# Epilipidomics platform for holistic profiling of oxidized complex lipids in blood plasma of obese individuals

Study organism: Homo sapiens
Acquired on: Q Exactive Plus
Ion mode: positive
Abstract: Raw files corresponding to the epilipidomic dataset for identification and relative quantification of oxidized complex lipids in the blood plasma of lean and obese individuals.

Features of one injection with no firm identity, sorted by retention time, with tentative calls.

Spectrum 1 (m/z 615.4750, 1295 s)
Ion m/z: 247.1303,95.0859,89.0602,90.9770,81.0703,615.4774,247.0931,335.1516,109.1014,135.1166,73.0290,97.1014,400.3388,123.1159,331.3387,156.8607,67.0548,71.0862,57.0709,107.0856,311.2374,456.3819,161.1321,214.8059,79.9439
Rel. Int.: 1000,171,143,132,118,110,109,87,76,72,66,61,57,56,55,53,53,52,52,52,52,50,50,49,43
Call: Small ions: 109.1014 C8H13+, 107.0856 C8H11+, 97.1014 C7H13+, 95.0859 C7H11+, 89.0602 C4H9O2+, 81.0703 C6H9+, 73.0290 C3H5O2+, 71.0862 C5H11+, 67.0548 C5H7+. Formula: undetermined. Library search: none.

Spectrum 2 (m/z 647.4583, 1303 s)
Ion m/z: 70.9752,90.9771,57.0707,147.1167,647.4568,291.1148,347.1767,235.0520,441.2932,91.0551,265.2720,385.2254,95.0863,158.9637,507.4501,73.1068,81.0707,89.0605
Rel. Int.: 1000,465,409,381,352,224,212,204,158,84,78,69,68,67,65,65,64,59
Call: Best ion formula, uncertain: C42H64O3P+. This spectrum alone may not be enough to confirm it.

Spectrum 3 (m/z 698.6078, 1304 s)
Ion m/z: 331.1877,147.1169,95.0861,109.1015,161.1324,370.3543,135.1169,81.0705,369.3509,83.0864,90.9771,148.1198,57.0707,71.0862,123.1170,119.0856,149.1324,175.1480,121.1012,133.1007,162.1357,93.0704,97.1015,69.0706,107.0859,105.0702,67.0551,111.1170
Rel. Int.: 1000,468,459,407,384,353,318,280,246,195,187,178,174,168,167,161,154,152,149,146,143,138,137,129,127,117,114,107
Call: Small ions: 119.0856 C9H11+, 111.1170 C8H15+, 109.1015 C8H13+, 107.0859 C8H11+, 105.0702 C8H9+, 97.1015 C7H13+, 95.0861 C7H11+, 93.0704 C7H9+, 81.0705 C6H9+, 71.0862 C5H11+, 69.0706 C5H9+. Formula: undetermined. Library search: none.

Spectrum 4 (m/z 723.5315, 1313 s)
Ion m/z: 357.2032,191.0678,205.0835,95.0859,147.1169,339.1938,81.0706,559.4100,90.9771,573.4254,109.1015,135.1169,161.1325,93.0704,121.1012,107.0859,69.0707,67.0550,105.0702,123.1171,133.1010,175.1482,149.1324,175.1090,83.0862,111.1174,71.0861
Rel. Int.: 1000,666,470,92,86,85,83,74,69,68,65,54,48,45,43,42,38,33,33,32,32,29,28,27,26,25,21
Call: Small ions: 109.1015 C8H13+, 95.0859 C7H11+, 81.0706 C6H9+. Formula: undetermined. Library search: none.

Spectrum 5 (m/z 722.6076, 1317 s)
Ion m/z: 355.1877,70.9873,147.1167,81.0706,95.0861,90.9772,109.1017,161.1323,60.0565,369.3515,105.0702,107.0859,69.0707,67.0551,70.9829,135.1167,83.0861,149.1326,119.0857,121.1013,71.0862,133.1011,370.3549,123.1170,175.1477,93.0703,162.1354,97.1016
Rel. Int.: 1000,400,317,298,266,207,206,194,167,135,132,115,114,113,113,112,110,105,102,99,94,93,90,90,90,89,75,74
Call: Small ions: 119.0857 C9H11+, 109.1017 C8H13+, 107.0859 C8H11+, 105.0702 C8H9+, 97.1016 C7H13+, 95.0861 C7H11+, 93.0703 C7H9+, 83.0861 C6H11+, 81.0706 C6H9+, 71.0862 C5H11+. Formula: undetermined. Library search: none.

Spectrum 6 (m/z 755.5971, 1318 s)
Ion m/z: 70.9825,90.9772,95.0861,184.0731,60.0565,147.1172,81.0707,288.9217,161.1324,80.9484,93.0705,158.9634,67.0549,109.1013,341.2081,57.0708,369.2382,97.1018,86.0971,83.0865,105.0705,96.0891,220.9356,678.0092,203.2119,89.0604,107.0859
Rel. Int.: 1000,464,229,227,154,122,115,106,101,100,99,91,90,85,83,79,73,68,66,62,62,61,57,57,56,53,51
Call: Small ions: 109.1013 C8H13+, 107.0859 C8H11+, 105.0705 C8H9+, 97.1018 C7H13+, 95.0861 C7H11+, 93.0705 C7H9+, 89.0604 C4H9O2+, 86.0971 C5H12N+, 67.0549 C5H7+. Formula: undetermined. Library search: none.

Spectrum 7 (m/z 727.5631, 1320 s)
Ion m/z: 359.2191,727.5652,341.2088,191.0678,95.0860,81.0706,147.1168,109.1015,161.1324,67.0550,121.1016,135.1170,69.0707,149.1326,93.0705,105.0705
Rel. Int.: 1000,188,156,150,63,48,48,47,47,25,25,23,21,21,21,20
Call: Best ion formula, uncertain: C47H76NaO4+.

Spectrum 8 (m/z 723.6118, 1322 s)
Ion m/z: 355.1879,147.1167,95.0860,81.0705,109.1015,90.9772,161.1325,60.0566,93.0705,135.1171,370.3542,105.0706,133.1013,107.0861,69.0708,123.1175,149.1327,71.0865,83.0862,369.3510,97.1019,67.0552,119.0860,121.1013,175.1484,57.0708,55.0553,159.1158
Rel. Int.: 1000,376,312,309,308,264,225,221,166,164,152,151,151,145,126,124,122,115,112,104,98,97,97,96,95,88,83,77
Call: Small ions: 119.0860 C9H11+, 109.1015 C8H13+, 107.0861 C8H11+, 105.0706 C8H9+, 97.1019 C7H13+, 95.0860 C7H11+, 93.0705 C7H9+, 83.0862 C6H11+, 81.0705 C6H9+. Formula: undetermined. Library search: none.

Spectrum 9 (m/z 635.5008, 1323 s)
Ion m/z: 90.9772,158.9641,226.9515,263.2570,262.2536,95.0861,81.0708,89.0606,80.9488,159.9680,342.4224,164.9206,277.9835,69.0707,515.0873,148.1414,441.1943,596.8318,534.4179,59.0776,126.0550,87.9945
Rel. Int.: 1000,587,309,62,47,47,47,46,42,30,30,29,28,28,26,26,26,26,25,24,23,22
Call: Reads as inorganic or metal-containing ion.

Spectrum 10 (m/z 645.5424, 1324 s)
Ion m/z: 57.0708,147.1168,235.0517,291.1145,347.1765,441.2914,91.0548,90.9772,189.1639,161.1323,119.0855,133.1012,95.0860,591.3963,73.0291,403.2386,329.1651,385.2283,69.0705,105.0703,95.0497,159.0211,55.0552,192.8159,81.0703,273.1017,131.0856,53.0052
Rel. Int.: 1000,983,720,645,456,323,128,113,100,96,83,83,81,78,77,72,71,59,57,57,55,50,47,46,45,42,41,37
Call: Small ions: 105.0703 C8H9+, 95.0860 C7H11+, 95.0497 C6H7O+, 91.0548 C7H7+, 73.0291 C3H5O2+, 69.0705 C5H9+. Formula: undetermined. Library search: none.

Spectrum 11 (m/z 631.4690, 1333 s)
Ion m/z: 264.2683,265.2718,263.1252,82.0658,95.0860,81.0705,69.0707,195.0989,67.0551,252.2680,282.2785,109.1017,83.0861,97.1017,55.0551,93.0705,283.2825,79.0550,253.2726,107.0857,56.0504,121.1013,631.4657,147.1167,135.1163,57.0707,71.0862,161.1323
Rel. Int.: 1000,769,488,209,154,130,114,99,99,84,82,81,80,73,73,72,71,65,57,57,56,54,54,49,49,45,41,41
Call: Small ions: 109.1017 C8H13+, 107.0857 C8H11+, 97.1017 C7H13+, 95.0860 C7H11+, 93.0705 C7H9+, 83.0861 C6H11+, 82.0658 C5H8N+, 81.0705 C6H9+, 79.0550 C6H7+. Formula: undetermined. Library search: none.

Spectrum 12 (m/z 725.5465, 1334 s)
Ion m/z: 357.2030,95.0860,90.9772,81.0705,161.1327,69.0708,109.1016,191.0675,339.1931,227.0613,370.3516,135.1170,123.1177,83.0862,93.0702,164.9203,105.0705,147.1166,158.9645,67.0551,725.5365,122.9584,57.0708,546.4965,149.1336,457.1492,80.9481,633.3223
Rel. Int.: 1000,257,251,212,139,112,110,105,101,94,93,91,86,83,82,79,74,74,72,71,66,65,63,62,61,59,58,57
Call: Small ions: 109.1016 C8H13+, 105.0705 C8H9+, 95.0860 C7H11+, 93.0702 C7H9+, 83.0862 C6H11+, 81.0705 C6H9+. Formula candidates: C44H73N2O6+ (score 0.08, explains 69%). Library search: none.

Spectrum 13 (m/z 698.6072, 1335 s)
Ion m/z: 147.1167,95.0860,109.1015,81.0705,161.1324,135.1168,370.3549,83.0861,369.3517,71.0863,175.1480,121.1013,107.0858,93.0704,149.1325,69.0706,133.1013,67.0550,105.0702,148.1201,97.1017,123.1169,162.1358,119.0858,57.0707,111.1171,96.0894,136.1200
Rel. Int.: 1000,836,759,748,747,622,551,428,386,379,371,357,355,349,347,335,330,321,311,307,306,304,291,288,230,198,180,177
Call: Ion C45H80NO4+, likely [M+NH4]+ of C45H76O4; structure open.
Fragment ions: 175.1480: C13H19+; 119.0858: C9H11+; 111.1171: C8H15+; 109.1015: C8H13+; 107.0858: C8H11+; 105.0702: C8H9+; 97.1017: C7H13+; 95.0860: C7H11+; 93.0704: C7H9+; 83.0861: C6H11+; 81.0705: C6H9+; 71.0863: C5H11+; 69.0706: C5H9+; 67.0550: C5H7+; 57.0707: C4H9+

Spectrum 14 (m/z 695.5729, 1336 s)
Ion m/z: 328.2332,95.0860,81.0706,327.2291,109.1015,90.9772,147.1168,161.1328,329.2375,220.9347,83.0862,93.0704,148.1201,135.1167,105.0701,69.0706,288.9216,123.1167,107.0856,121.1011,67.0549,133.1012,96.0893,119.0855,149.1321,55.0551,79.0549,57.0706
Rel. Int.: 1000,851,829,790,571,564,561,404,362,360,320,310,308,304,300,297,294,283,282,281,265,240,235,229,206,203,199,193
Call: Small ions: 109.1015 C8H13+, 107.0856 C8H11+, 105.0701 C8H9+, 95.0860 C7H11+, 93.0704 C7H9+, 83.0862 C6H11+, 81.0706 C6H9+, 79.0549 C6H7+, 69.0706 C5H9+, 67.0549 C5H7+. Formula: undetermined. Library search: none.

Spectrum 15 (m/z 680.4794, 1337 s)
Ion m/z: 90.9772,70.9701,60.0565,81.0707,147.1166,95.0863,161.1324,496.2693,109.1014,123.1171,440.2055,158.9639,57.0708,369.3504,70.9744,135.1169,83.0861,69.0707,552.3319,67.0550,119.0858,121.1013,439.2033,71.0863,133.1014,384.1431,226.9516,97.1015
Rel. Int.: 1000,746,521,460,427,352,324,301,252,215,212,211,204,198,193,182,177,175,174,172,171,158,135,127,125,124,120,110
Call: Best ion formula, uncertain: C42H67NO4P+. This ion alone may not settle the call.
Fragment ions: 119.0858: C9H11+; 109.1014: C8H13+; 97.1015: C7H13+; 95.0863: C7H11+; 83.0861: C6H11+; 81.0707: C6H9+; 71.0863: C5H11+; 69.0707: C5H9+; 67.0550: C5H7+; 57.0708: C4H9+

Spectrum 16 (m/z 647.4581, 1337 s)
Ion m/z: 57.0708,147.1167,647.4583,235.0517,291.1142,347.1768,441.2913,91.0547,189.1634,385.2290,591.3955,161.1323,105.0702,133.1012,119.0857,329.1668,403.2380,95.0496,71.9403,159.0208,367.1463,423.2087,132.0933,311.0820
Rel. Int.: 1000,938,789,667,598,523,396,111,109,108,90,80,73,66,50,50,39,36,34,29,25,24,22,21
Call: Ion C42H64O3P+, likely [M+H]+ of C42H63O3P; structure open.

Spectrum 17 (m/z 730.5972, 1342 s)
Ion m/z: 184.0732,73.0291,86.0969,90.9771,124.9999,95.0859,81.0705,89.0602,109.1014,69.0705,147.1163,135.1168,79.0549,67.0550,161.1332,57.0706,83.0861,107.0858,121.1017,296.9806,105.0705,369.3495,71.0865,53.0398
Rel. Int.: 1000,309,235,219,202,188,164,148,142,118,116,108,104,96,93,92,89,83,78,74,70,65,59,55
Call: Small ions: 109.1014 C8H13+, 107.0858 C8H11+, 105.0705 C8H9+, 95.0859 C7H11+, 89.0602 C4H9O2+, 86.0969 C5H12N+, 83.0861 C6H11+, 81.0705 C6H9+, 79.0549 C6H7+, 73.0291 C3H5O2+, 69.0705 C5H9+. Formula: undetermined. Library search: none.

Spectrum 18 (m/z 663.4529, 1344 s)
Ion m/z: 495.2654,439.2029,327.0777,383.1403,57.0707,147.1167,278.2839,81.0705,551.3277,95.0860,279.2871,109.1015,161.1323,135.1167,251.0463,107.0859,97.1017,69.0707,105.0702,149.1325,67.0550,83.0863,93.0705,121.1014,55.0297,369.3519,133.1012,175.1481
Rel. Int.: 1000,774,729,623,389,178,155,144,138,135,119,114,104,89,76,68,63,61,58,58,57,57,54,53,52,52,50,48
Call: Ion C42H64O4P+, likely [M+H]+ of C42H63O4P; structure open.

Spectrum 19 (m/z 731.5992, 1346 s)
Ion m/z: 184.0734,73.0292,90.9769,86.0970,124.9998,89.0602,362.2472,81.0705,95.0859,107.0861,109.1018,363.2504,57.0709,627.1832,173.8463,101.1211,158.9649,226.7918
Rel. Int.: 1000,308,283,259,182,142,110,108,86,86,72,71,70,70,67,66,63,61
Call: Small ions: 109.1018 C8H13+, 107.0861 C8H11+, 95.0859 C7H11+, 89.0602 C4H9O2+, 86.0970 C5H12N+, 81.0705 C6H9+. Formula: undetermined. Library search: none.
